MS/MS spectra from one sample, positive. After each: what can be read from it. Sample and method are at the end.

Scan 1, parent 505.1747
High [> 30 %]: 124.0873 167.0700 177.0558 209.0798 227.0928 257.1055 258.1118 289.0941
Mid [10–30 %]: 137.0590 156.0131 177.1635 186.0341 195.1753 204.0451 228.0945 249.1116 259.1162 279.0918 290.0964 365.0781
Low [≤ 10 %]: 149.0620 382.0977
Low-mass fragments fit 124.0873 C6H10N3+. Formula: undetermined. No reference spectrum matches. Eluted at 3.8 min.

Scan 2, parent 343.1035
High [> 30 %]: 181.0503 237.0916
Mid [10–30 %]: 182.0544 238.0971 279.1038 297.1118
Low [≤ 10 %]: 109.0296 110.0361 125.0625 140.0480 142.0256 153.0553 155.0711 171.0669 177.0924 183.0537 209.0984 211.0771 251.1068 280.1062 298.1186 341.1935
Tentative composition C15H19O9+. This scan alone may not settle the call. Much of the strong signal is not assigned to this ion. Eluted at 3.9 min.

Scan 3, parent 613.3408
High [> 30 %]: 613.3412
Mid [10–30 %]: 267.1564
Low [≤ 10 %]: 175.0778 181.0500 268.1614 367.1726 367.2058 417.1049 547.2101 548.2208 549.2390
Ion formula C26H54NaO14+; adduct and structure open. Another ion of the same compound would help confirm this. Eluted at 4.0 min.

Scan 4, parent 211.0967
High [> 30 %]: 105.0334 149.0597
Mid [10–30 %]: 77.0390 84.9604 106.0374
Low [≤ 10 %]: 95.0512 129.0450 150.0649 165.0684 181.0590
Likely 2-(2-Hydroxyethoxy)ethyl benzoate, O=C(OCCOCCO)c1ccccc1 (C11H14O4, [M+H]+). Class: Benzene and substituted derivatives. Eluted at 4.3 min.
Ranked candidates for C11H14O4 [M+H]+: 0.74 2-(2-Hydroxyethoxy)ethyl benzoate, O=C(OCCOCCO)c1ccccc1; 0.26 other
Peak assignments: 77.0390: C6H5+ phenyl; 105.0334: C7H5O+ benzoyl; 149.0597: C9H9O2+ loss of C2H6O2

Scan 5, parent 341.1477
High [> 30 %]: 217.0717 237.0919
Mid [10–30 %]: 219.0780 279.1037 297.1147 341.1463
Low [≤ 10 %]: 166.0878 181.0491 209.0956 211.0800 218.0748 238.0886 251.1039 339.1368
Likely formula C17H22N2O4 ([M+Na]+, ion C17H22N2NaO4+). Another ion of the same compound would help confirm this. Eluted at 4.4 min.
Peak assignments: 181.0491: C9H9O4+; 209.0956: C15H13O+; 217.0717: C10H12NNaO3+•; 237.0919: C16H13O2+; 341.1463: C17H22N2NaO4+ (precursor)

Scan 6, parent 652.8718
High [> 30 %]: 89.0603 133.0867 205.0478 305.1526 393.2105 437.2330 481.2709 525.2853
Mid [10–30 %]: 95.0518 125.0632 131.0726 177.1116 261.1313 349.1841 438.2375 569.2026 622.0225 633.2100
Low-mass fragments fit 133.0867 C6H13O3+, 89.0603 C4H9O2+. Commonly read as 133.0867 (polyethylene glycol unit), 89.0603 (polyethylene glycol unit), though other structures fit. Formula: undetermined. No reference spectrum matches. Eluted at 4.4 min.

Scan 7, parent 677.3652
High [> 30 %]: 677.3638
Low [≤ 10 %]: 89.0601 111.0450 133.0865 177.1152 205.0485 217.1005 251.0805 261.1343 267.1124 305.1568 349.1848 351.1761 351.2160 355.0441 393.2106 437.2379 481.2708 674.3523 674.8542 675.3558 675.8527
Low-mass fragments fit 133.0865 C6H13O3+, 89.0601 C4H9O2+. Commonly read as 133.0865 (polyethylene glycol unit), 89.0601 (polyethylene glycol unit), though other structures fit. Formula: undetermined. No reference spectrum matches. Eluted at 4.4 min.

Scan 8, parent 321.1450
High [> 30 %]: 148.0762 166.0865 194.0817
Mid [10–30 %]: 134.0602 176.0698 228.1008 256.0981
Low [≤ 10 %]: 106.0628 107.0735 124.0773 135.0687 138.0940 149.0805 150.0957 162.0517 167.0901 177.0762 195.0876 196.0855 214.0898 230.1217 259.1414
Tentative composition C16H21N2O5+. Another ion of the same compound would help confirm this. Eluted at 4.5 min.
Peak assignments: 134.0602: C8H8NO+; 148.0762: C9H10NO+; 166.0865: C9H12NO2+; 194.0817: C10H12NO3+; 256.0981: C15H14NO3+ loss of CH7NO2

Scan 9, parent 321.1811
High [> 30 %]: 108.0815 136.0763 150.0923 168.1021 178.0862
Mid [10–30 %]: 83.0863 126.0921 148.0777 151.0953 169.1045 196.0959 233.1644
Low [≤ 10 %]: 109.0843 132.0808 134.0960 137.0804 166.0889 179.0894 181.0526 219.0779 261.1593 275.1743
Likely formula C17H24N2O4 ([M+H]+, ion C17H25N2O4+). Eluted at 4.5 min.
Peak assignments: 83.0863: C6H11+; 108.0815: C7H10N+; 126.0921: C7H12NO+; 132.0808: C9H10N+; 134.0960: C9H12N+; 136.0763: C8H10NO+; 150.0923: C9H12NO+; 168.1021: C9H14NO2+; 178.0862: C10H12NO2+; 233.1644: C14H21N2O+ loss of C3H4O3; 261.1593: C15H21N2O2+ loss of C2H4O2

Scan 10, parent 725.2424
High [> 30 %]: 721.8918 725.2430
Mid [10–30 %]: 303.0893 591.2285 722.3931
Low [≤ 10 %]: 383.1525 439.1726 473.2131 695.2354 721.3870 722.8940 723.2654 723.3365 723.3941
Ion formula C35H42NaO15+; adduct and structure open. This scan alone may not settle the call. Eluted at 4.5 min.

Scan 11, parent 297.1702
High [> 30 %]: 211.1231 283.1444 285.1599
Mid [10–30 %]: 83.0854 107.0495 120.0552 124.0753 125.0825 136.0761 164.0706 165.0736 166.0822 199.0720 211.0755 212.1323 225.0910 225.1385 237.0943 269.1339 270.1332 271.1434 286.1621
Low-mass fragments fit 136.0761 C8H10NO+, 125.0825 C5H9N4+, 120.0552 C6H6N3+, 107.0495 C7H7O+, 83.0854 C6H11+. Commonly read as 136.0761 (tyrosine immonium), though other structures fit. Formula: undetermined. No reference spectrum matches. Eluted at 4.7 min.

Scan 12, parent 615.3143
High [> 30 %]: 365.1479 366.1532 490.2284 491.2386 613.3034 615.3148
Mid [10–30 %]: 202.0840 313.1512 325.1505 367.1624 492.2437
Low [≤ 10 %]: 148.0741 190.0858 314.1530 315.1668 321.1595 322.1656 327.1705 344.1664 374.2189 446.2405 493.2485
[M+Na]+ of C33H44N4O6; best candidate, uncertain: Urobilinogen, CCC1=C(C)C(Cc2[nH]c(Cc3[nH]c(CC4NC(=O)C(C)=C4CC)c(C)c3CCC(=O)O)c(CCC(=O)O)c2C)NC1=O. Class: Tetrapyrroles and derivatives. Eluted at 4.7 min.
Ranked candidates for C33H44N4O6 [M+Na]+: 0.61 Urobilinogen, CCC1=C(C)C(Cc2[nH]c(Cc3[nH]c(CC4NC(=O)C(C)=C4CC)c(C)c3CCC(=O)O)c(CCC(=O)O)c2C)NC1=O; 0.05 CCC1=C(C)C(Cc2[nH]c(Cc3[nH]c(CC4NC(=O)C(CC)=C4C)c(C)c3CCC(=O)O)c(CCC(=O)O)c2C)NC1=O; 0.34 other
Peak assignments: 148.0741: C7H11NNaO+; 190.0858: C11H12NO2+; 202.0840: C10H13NNaO2+; 313.1512: C13H21N4O5+; 315.1668: C13H23N4O5+; 321.1595: C20H21N2O2+; 322.1656: C17H24NO5+; 325.1505: C14H21N4O5+; 327.1705: C19H23N2O3+; 344.1664: C23H22NO2+; 365.1479: C19H22N2NaO4+; 366.1532: C16H22N4O6+•; 446.2405: C25H33N3NaO3+; 491.2386: C26H34N3NaO5+•; 492.2437: C32H32N2O3+•; 615.3148: C33H44N4NaO6+ (precursor)

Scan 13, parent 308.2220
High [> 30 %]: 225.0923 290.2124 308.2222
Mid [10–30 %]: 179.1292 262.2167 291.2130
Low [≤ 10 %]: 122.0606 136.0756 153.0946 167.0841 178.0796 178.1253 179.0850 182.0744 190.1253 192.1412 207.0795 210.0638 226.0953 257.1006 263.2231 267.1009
Likely formula C18H29NO3 ([M+H]+, ion C18H30NO3+). This scan alone may not settle the call. Eluted at 4.8 min.
Ranked candidates for C18H29NO3 [M+H]+: 0.06 1-hydroxy-12-(5-hydroxy-6-methylpyridin-2-yl)dodecan-6-one, Cc1nc(CCCCCCC(=O)CCCCCO)ccc1O; 0.05 CCCCCc1nc(CCCCCCCC(=O)O)ccc1O (in silico); 0.89 other
Peak assignments: 122.0606: C7H8NO+; 136.0756: C8H10NO+; 262.2167: C17H28NO+ loss of CH2O2; 290.2124: C18H28NO2+ loss of H2O; 308.2222: C18H30NO3+ (precursor)

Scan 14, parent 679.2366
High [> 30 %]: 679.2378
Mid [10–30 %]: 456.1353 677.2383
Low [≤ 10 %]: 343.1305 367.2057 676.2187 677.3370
Tentative composition C34H40NaO13+. Another ion of the same compound would help confirm this. Eluted at 4.8 min.

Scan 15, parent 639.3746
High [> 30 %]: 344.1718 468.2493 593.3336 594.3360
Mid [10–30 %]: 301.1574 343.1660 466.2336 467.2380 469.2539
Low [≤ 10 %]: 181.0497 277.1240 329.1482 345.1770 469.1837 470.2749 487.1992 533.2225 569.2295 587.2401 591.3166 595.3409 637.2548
Likely formula C35H50N4O7 ([M+H]+, ion C35H51N4O7+). Class: Tetrapyrroles and derivatives. Eluted at 4.8 min.
Peak assignments: 181.0497: C9H9O4+; 301.1574: C20H19N3+•; 343.1660: C19H23N2O4+; 344.1718: C16H26NO7+; 466.2336: C26H32N3O5+; 468.2493: C26H34N3O5+; 591.3166: C33H43N4O6+ loss of C2H8O; 593.3336: C33H45N4O6+ loss of C2H6O

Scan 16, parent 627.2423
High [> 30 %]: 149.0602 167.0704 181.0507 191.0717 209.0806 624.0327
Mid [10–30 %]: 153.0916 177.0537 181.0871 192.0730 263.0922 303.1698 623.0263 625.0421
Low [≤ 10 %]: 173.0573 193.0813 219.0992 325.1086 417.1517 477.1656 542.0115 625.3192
Tentative composition C31H40NaO12+. Eluted at 4.9 min.

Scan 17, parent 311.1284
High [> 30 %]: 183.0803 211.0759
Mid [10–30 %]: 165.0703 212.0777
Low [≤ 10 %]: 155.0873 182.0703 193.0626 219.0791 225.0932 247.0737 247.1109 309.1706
Likely formula C19H18O4 ([M+H]+, ion C19H19O4+). Eluted at 5.0 min.
Ranked candidates for C19H18O4 [M+H]+: 0.07 O=C1CCc2ccc(O)c(c2)-c2cc(ccc2O)CCC(=O)C1 (in silico); 0.06 O=C1C=CC(O)Cc2ccc(O)c(c2)-c2cc(ccc2O)CC1; 0.87 other
Peak assignments: 165.0703: C13H9+; 183.0803: C13H11O+; 211.0759: C14H11O2+

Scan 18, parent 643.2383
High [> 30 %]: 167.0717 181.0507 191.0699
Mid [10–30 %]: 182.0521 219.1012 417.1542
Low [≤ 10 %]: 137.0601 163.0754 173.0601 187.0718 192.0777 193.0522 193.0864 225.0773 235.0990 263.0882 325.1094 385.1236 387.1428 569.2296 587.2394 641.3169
Tentatively HDPP-syringaresinol, COc1cc(C(=O)C(CO)Oc2c(OC)cc(C3OCC4C(c5cc(OC)c(O)c(OC)c5)OCC34)cc2OC)cc(OC)c1O or a related isomer (C33H38O13, [M+H]+). The candidate was generated in silico. Class: Furanoid lignans. Eluted at 5.1 min.
Ranked candidates for C33H38O13 [M+H]+: 0.90 HDPP-syringaresinol, COc1cc(C(=O)C(CO)Oc2c(OC)cc(C3OCC4C(c5cc(OC)c(O)c(OC)c5)OCC34)cc2OC)cc(OC)c1O (in silico); 0.10 other
Peak assignments: 137.0601: C8H9O2+; 163.0754: C10H11O2+; 173.0601: C11H9O2+; 181.0507: C9H9O4+; 191.0699: C11H11O3+; 193.0864: C11H13O3+; 219.1012: C13H15O3+; 387.1428: C21H23O7+; 417.1542: C22H25O8+

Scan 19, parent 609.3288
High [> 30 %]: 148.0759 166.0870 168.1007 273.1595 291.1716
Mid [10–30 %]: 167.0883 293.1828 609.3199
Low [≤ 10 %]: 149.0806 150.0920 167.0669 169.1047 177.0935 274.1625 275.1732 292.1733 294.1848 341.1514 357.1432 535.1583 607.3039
Likely formula C33H44N4O7 ([M+H]+, ion C33H45N4O7+). Class: Tetrapyrroles and derivatives. Eluted at 5.3 min.
Ranked candidates for C33H44N4O7 [M+H]+: 0.10 CCC1=C(C)C(Cc2[nH]c(Cc3[nH]c(CC4NC(=O)C(C)=C4CCO)c(C)c3CCC(=O)O)c(CCC(=O)O)c2C)NC1=O; 0.90 other
Peak assignments: 148.0759: C9H10NO+; 150.0920: C9H12NO+; 166.0870: C9H12NO2+; 167.0669: C4H11N2O5+; 168.1007: C7H12N4O+•; 273.1595: C16H21N2O2+; 291.1716: C16H23N2O3+; 293.1828: C11H25N4O5+; 341.1514: C19H21N2O4+

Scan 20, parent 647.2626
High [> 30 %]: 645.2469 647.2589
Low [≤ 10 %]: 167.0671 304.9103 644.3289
Tentative composition C38H40NaO8+. Eluted at 5.6 min.

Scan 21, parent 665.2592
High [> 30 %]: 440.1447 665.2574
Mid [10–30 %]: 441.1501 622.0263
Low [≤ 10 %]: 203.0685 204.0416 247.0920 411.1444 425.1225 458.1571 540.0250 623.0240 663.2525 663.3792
Likely formula C34H42O12 ([M+Na]+, ion C34H42NaO12+). Class: Furanoid lignans. Eluted at 5.7 min.
Ranked candidates for C34H42O12 [M+Na]+: 0.05 COc1cc(C2OCC3C(c4cc(OC)c(OC(C)C(O)c5cc(OC)c(OC)c(OC)c5)c(OC)c4)OCC23)cc(OC)c1O (in silico); 0.05 COc1cc(C(OC)C(C)Oc2c(OC)cc(C3OCC4C(c5cc(OC)c(O)c(OC)c5)OCC34)cc2OC)cc(OC)c1O (in silico); 0.90 other
Peak assignments: 203.0685: C10H12NaO3+; 411.1444: C23H23O7+; 440.1447: C22H25NaO8+•; 665.2574: C34H42NaO12+ (precursor)

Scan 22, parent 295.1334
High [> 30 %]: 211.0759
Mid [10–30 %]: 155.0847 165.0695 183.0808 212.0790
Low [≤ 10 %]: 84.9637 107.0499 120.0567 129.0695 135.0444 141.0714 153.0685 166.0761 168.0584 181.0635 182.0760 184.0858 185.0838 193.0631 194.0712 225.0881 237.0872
Ranked ion formulas (unconfirmed): C19H19O3+ (score 0.75, explains 44%). Under C19H19O3+: main product ions: 211.0759 C14H11O2+, 183.0808 C13H11O+, 165.0695 C13H9+, 135.0444 C8H7O2+. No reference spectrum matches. Eluted at 5.7 min.

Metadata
Organism: Homo sapiens
Mass spectrometer: maXis
Study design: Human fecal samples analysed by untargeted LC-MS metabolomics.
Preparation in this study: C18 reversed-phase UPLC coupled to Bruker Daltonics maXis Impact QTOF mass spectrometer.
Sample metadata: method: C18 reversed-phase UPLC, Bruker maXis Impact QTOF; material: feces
Dataset: ONR - Human- QTOF
Tags: human, fecal
Accession: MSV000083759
